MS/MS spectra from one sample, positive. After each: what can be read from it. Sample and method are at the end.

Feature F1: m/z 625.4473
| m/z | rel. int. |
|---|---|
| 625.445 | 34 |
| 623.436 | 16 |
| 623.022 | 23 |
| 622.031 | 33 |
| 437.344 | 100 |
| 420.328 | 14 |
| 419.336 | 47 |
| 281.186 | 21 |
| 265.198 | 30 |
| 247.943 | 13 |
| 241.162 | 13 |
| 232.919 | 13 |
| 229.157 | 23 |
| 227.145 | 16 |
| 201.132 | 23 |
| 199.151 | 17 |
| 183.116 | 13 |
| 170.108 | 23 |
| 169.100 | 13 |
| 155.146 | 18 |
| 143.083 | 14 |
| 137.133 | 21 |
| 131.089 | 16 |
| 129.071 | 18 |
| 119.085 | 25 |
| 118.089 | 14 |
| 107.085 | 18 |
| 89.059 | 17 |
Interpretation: Best ion formula, uncertain: C39H61O6+. Elutes at 6.7 min.

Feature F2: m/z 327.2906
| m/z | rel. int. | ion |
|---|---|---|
| 264.243 | 31 |  |
| 263.241 | 100 |  |
| 246.230 | 18 |  |
| 245.228 | 98 | C18H29+ loss of C2H10O3 |
| 181.163 | 17 |  |
| 179.181 | 28 |  |
| 165.167 | 18 |  |
| 165.128 | 17 | C11H17O+ loss of C9H22O2 |
| 163.151 | 27 |  |
| 161.131 | 27 |  |
| 153.128 | 18 | C10H17O+ loss of C10H22O2 |
| 149.133 | 21 | C11H17+ loss of C9H22O3 |
| 147.118 | 23 | C11H15+ loss of C9H24O3 |
| 137.136 | 24 |  |
| 133.102 | 27 | C10H13+ loss of C10H26O3 |
| 125.132 | 19 |  |
| 123.118 | 40 | C9H15+ |
| 121.102 | 41 | C9H13+ |
| 111.117 | 19 | C8H15+ |
| 109.102 | 53 | C8H13+ |
| 97.101 | 52 | C7H13+ |
| 97.065 | 52 | C6H9O+ |
| 95.086 | 66 | C7H11+ |
| 93.069 | 18 |  |
| 91.055 | 19 | C7H7+ |
| 83.085 | 27 | C6H11+ |
| 81.070 | 96 | C6H9+ |
| 79.055 | 20 | C6H7+ |
Interpretation: Ion C20H39O3+, likely [M+H]+ of C20H38O3; structure open. Likely class: Fatty Acyls. Confidence 0.89. Elutes at 6.8 min.
Ranked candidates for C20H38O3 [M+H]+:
  ethyl 8-(3-octyloxiran-2-yl)octanoate, CCCCCCCCC1OC1CCCCCCCC(=O)OCC: 0.14
  other: 0.86

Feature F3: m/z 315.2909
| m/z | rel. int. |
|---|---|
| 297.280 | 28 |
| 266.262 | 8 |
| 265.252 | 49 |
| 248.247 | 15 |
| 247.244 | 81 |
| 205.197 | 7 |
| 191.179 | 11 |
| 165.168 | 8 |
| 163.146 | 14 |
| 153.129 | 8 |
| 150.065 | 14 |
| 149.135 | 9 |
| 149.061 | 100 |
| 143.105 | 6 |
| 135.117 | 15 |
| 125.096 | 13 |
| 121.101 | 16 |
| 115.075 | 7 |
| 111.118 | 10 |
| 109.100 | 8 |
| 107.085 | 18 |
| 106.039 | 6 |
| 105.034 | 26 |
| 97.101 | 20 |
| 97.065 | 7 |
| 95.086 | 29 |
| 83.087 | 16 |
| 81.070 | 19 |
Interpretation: Ion C19H39O3+, likely [M+H]+ of C19H38O3; structure open. Elutes at 6.9 min.

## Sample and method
Organism: Homo sapiens
Instrument: maXis
Material: stool
Treatment: antibiotic use within <1 week
Clinical group: born by C-section
Extract: 90% EtOH
Dataset: CMI - UVA Fecal Metabolomics Longitudinal Dataset
Tags: CMI, GNPS, Fecal, Metabolomics
